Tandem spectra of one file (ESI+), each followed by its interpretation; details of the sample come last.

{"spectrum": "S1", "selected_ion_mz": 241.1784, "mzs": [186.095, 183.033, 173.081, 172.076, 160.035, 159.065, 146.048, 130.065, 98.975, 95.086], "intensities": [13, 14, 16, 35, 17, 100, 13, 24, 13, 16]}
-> Fragments with one fitting formula: 95.086 C7H11+. No formula scored well. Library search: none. tR 5.5 min.

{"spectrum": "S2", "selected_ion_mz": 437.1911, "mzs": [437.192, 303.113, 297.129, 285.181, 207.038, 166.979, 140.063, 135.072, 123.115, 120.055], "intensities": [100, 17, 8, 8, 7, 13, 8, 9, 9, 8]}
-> Best ion formula, uncertain: C24H30NaO6+. A better scan would help confirm this. tR 6.1 min.

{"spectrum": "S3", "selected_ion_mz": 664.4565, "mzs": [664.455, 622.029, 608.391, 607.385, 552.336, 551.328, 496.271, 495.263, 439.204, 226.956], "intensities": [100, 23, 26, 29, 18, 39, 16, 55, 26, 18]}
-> Mass differences fit C4H8 to 608.391. No formula scored well. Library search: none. tR 13.2 min.

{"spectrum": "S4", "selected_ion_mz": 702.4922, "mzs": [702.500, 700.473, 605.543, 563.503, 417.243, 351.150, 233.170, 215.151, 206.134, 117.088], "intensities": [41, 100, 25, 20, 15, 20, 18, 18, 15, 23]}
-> Best ion formula, uncertain: C41H68NO8+. A better scan would help confirm this. tR 10.5 min.

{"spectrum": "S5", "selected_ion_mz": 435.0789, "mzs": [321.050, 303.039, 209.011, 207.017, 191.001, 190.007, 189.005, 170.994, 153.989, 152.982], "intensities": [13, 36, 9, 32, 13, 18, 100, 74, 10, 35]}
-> Mass differences fit C5H8O4 to 303.039. Tentative formulas, best first: C18H19N4O5S2+, score 0.17. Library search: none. tR 0.6 min.

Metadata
Organism listed for the study: Homo sapiens
Acquired on: maXis
Preparation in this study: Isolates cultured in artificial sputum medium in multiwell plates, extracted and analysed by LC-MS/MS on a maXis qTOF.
Medium: artificial sputum medium
Material: culture
Data set: CF Strains ASM Media
Keywords: Cystic Fibrosis, isolates, pathogen
